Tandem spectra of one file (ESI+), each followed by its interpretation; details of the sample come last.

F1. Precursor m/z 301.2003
67.055:30[C5H7+] 81.070:66[C6H9+] 95.086:100[C7H11+] 107.086:24[C8H11+] 109.102:60[C8H13+] 119.086:32[C9H11+] 131.086:29[C10H11+] 135.117:41[C10H15+] 145.101:30[C11H13+] 147.117:25[C11H15+] 157.102:31[C12H13+] 159.117:33[C12H15+] 173.133:33[C13H17+] 201.164:59[C15H21+] 219.173:31 237.185:48[C15H25O2+ (loss of CH2O2 + H2O)] 259.144:25 273.160:96
-> Ion C16H29O5+, likely [M+H]+ of C16H28O5; structure open. RT 4.0 min.

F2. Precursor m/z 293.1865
55.055:3 81.071:5[C6H9+] 83.086:5[C6H11+] 95.086:5[C7H11+] 107.086:3 108.081:32[C7H10N+] 119.086:3 121.102:3 126.091:6[C7H12NO+] 137.060:3 149.096:3 150.092:15[C9H12NO+] 151.112:5[C10H15O+] 163.112:3 168.102:100[C9H14NO2+] 275.175:5[C16H23N2O2+ (loss of H2O)] 275.201:10 293.184:4[C16H25N2O3+ (precursor)]
-> Best ion formula, uncertain: C16H25N2O3+. This scan alone may not settle the call. RT 4.1 min.

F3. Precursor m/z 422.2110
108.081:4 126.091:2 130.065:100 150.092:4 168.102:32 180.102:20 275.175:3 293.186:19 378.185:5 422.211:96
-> Small ions: 130.065 C9H8N+. Often a marker: 130.065 (indole methylene); isomers are possible. Tentative formulas, best first: C21H32N3O4S+ (100% of fragment height). RT 4.2 min.

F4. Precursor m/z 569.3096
83.086:6[C6H11+] 85.051:4 121.131:4 126.091:5[C7H12NO+] 133.065:9[C9H9O+] 148.073:19[C7H11NNaO+] 180.102:33[C10H14NO2+] 198.086:6 267.147:40 271.278:5 279.147:7[C16H20N2NaO+] 290.153:5 400.235:55[C24H31N3NaO+] 443.292:13 444.225:35[C25H31N3NaO3+] 444.294:16 525.320:10[C31H42N4NaO2+ (loss of CO2)] 569.307:100[C32H42N4NaO4+ (precursor)]
-> Ion C32H42N4NaO4+, likely [M+Na]+ of C32H42N4O4; structure open. Likely class: Tetrapyrroles and derivatives. This ion alone may not settle the call. RT 4.2 min.

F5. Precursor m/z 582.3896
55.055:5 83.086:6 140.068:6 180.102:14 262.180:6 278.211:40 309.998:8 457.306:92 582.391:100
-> Small ions: 83.086 C6H11+, 55.055 C4H7+. RT 4.3 min.

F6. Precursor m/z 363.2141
58.002:4 81.071:6[C6H9+] 83.086:5[C6H11+] 93.071:6[C7H9+] 95.086:8[C7H11+] 131.086:6[C10H11+] 133.101:8[C10H13+] 145.101:6[C11H13+] 149.131:5 171.116:5 199.148:7[C15H19+] 271.173:5 273.113:7 327.232:9 345.243:7 363.213:100[C19H32NaO5+ (precursor)]
-> Best ion formula, uncertain: C19H32NaO5+. This ion alone may not settle the call. RT 4.3 min.

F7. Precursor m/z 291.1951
67.055:7[C5H7+] 79.055:14[C6H7+] 81.071:24[C6H9+] 91.055:7[C7H7+] 93.071:12[C7H9+] 95.086:10[C7H11+] 107.086:11[C8H11+] 109.065:10[C7H9O+] 119.086:19[C9H11+] 121.102:8[C9H13+] 133.101:8[C10H13+] 135.081:20[C9H11O+] 145.101:14[C11H13+] 147.080:8[C10H11O+] 149.096:7[C10H13O+] 166.086:100 273.185:33[C18H25O2+ (loss of H2O)] 291.196:52[C18H27O3+ (precursor)]
-> The ion is C18H27O3+. RT 4.4 min.

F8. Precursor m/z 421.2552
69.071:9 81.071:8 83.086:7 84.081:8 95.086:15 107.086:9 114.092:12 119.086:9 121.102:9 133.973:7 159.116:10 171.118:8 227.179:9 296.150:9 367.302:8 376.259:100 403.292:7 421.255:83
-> Small ions: 159.116 C12H15+, 121.102 C9H13+, 119.086 C9H11+, 114.092 C6H12NO+, 107.086 C8H11+, 95.086 C7H11+, 84.081 C5H10N+, 83.086 C6H11+, 81.071 C6H9+, 69.071 C5H9+. RT 4.6 min.

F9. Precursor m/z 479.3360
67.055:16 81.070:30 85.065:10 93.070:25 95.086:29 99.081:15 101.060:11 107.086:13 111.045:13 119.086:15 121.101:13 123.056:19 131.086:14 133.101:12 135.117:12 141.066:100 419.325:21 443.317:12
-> Neutral losses: 2 H2O to 443.317. Small ions: 141.066 C6H9N2O2+, 135.117 C10H15+, 133.101 C10H13+, 131.086 C10H11+, 123.056 C6H7N2O+, 121.101 C9H13+, 119.086 C9H11+, 111.045 C6H7O2+, 107.086 C8H11+, 101.060 C5H9O2+, 99.081 C6H11O+, 95.086 C7H11+, 93.070 C7H9+, 85.065 C5H9O+, 81.070 C6H9+, 67.055 C5H7+. RT 4.8 min.

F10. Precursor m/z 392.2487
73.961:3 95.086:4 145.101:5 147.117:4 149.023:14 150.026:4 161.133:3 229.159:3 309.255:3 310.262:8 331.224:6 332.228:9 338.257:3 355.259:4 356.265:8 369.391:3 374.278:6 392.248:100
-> Best ion formula, uncertain: C21H36NaO5+. What was isolated is the M+1 isotope of that ion. RT 4.8 min.

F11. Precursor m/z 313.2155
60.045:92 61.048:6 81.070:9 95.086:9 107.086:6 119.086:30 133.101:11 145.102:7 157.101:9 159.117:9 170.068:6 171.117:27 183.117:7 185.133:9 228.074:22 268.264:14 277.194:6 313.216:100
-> The ion is C21H29O2+. This scan alone may not settle the call. RT 4.9 min.

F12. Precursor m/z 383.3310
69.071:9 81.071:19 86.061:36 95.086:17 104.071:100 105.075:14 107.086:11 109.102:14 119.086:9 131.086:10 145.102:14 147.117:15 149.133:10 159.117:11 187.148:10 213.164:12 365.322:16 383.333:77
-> The ion is C27H43O+. RT 5.1 min.

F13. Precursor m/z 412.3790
57.071:8[C4H9+] 62.061:12[C2H8NO+] 72.082:5[C4H10N+] 83.087:5 84.081:9[C5H10N+] 85.065:11[C5H9O+] 91.055:6[C7H7+] 95.086:6[C7H11+] 101.895:6 102.092:17[C5H12NO+] 121.102:6 123.117:5[C9H15+] 255.232:57[C16H31O2+] 272.260:13[C16H34NO2+] 312.290:73[C19H38NO2+] 387.726:6 406.123:5 412.378:100[C25H50NO3+ (precursor)]
-> Ion C25H50NO3+, likely [M+H]+ of C25H49NO3; structure open. Likely class: Fatty Acyls. RT 5.3 min.
Candidates for C25H49NO3 [M+H]+, with the chance of each: 18% CCCCCCCCCCCCCC(=O)OCCN1C(C)(C)CC(O)CC1(C)C (in silico); 82% other

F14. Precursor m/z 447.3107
93.070:4 99.045:5[C5H7O2+] 101.060:4 109.102:3 121.101:6[C9H13+] 131.086:4 133.102:6[C10H13+] 135.118:7[C10H15+] 145.102:8[C11H13+] 147.117:8[C11H15+] 159.118:5[C12H15+] 161.133:40[C12H17+] 173.133:5[C13H17+] 191.949:4 255.211:38[C19H27+] 273.221:100[C19H29O+] 273.250:6 447.311:11[C27H43O5+ (precursor)]
-> Ion C27H43O5+, likely [M+H]+ of C27H42O5; structure open. RT 5.3 min.
Candidates for C27H42O5 [M+H]+, with the chance of each: 21% CC1COC2(OC3CC4C5CCC6CC(O)CCC6(C)C5CCC4(C)C3C2C)C(O)C1=O; 9% CC1C2C(CC3C4CCC5CC(O)CCC5(C)C4CCC32C)OC12CCC(C(=O)O)CO2 (in silico); 70% other

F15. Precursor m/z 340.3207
60.045:100[C2H6NO+] 67.055:4[C5H7+] 69.071:5[C5H9+] 81.071:6[C6H9+] 83.086:5[C6H11+] 85.901:2 93.071:2 95.086:8[C7H11+] 97.102:3 109.101:6[C8H13+] 112.076:3 117.116:2 196.884:2 280.299:22[C19H38N+ (loss of C2H4O2)] 317.765:2 322.310:18[C21H40NO+ (loss of H2O)] 340.319:3[C21H42NO2+ (precursor)]
-> The ion is C21H42NO2+. Likely class: Carboxylic acids and derivatives. RT 5.4 min.

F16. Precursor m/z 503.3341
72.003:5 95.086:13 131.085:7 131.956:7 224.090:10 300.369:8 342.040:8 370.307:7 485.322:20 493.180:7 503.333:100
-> Best ion formula, uncertain: C28H48NaO6+. RT 5.4 min.

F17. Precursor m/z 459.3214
55.055:3[C4H7+] 67.055:8[C5H7+] 69.070:7[C5H9+] 81.070:11[C6H9+] 83.086:6[C6H11+] 85.029:3[C4H5O2+] 93.070:6[C7H9+] 95.086:7[C7H11+] 105.070:3[C8H9+] 109.101:6[C8H13+] 113.060:3[C6H9O2+] 119.085:3[C9H11+] 121.040:6[C6H5N2O+] 123.117:3[C9H15+] 133.102:3[C10H13+] 139.050:53[C6H7N2O2+] 165.091:4[C10H13O2+] 459.320:100[C27H43N2O4+ (precursor)]
-> Best ion formula, uncertain: C27H43N2O4+. RT 5.4 min.

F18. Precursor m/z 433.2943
81.070:10[C6H9+] 107.086:11[C8H11+] 145.101:33[C11H13+] 147.117:18[C11H15+] 149.133:12[C11H17+] 159.117:11[C12H15+] 161.133:17[C12H17+] 173.133:10[C13H17+] 199.149:9[C15H19+] 255.211:41[C19H27+] 271.205:25 273.221:100[C19H29O+] 289.215:9 309.258:44[C23H33+] 337.253:11[C24H33O+ (loss of C2H8O4)] 355.263:35[C24H35O2+ (loss of C2H6O3)] 415.241:8 415.325:22
-> Best ion formula, uncertain: C26H41O5+. Likely class: Steroids and steroid derivatives. RT 5.4 min.

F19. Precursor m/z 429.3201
69.070:1 81.071:2[C6H9+] 83.086:1 95.087:2 107.086:2 109.102:2[C8H13+] 115.037:29[C3H8NaO3+] 121.102:2 149.096:42[C10H13O+] 149.132:1 151.076:2[C9H11O2+] 165.091:1 177.092:1 271.206:2 285.185:2 310.040:1 337.273:2 429.319:100[C22H46NaO6+ (precursor)]
-> Ion C22H46NaO6+, likely [M+Na]+ of C22H46O6; structure open. RT 5.6 min.

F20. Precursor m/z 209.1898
55.055:22[C4H7+] 67.055:21[C5H7+] 69.071:70[C5H9+] 81.070:47[C6H9+] 83.086:36[C6H11+] 93.070:33[C7H9+] 95.086:74[C7H11+] 97.102:31[C7H13+] 107.086:32[C8H11+] 109.102:45[C8H13+] 117.960:73 121.101:46[C9H13+ (loss of C5H12O)] 135.117:47[C10H15+ (loss of C4H10O)] 135.970:23 149.132:41[C11H17+ (loss of C3H8O)] 150.066:23 191.179:89[C14H23+ (loss of H2O)] 209.190:100[C14H25O+ (precursor)]
-> Ion C14H25O+, likely [M+H-H2O]+ of C14H26O2; structure open. Likely class: Fatty Acyls. RT 5.8 min.

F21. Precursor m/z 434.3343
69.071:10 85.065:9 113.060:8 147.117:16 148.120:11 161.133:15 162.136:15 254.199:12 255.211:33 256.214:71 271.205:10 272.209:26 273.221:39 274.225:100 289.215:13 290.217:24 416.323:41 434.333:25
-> Best ion formula, uncertain: C27H45O4+. What was isolated is the M+1 isotope of that ion. RT 5.8 min.

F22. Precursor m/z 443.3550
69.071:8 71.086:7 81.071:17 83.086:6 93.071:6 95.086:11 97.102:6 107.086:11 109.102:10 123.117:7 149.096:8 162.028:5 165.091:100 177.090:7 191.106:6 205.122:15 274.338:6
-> Small ions: 149.096 C10H13O+, 123.117 C9H15+, 109.102 C8H13+, 107.086 C8H11+, 97.102 C7H13+, 95.086 C7H11+, 93.071 C7H9+, 83.086 C6H11+, 81.071 C6H9+, 71.086 C5H11+, 69.071 C5H9+. Tentative formulas, best first: C26H51O3S+ (83% of fragment height). RT 5.9 min.

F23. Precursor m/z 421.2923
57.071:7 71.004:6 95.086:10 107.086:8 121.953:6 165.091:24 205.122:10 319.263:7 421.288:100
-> Small ions: 107.086 C8H11+, 95.086 C7H11+, 57.071 C4H9+. Tentative formulas, best first: C23H42NaO5+ (80% of fragment height). RT 6.1 min.

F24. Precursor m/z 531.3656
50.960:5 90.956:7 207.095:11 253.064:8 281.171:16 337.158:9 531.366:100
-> Best ion formula, uncertain: C30H52NaO6+. RT 6.1 min.

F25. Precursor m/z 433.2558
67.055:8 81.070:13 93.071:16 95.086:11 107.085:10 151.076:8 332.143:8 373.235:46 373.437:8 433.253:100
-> Neutral losses: C2H4O2 to 373.235. Small ions: 107.085 C8H11+, 95.086 C7H11+, 93.071 C7H9+, 81.070 C6H9+. Tentative formulas, best first: C23H38NaO6+ (73% of fragment height). RT 6.2 min.

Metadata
Source: Homo sapiens
Instrument: Q Exactive
Clinical group: rheumatoid arthritis
Material: feces
Method: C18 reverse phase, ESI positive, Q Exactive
Time: visit T1
Treatment: anti-inflammatory diet
Extract: methanol-water (1:1)
Title: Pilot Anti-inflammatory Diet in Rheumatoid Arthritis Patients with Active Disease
